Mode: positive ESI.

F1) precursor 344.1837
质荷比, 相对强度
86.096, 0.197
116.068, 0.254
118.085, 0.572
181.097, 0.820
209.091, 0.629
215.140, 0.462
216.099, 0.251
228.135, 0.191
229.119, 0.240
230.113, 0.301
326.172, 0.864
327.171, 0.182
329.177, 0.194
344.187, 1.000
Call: Neutral losses: H2O to 326.172, C5H7NO3 to 215.140. By mass alone: 118.085 C5H12NO2+, 86.096 C5H12N+. Possible markers: 86.096 (leucine or isoleucine immonium). It comes off at 1.8 min.

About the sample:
Organism: Mus musculus
Instrument: maXis
Preparation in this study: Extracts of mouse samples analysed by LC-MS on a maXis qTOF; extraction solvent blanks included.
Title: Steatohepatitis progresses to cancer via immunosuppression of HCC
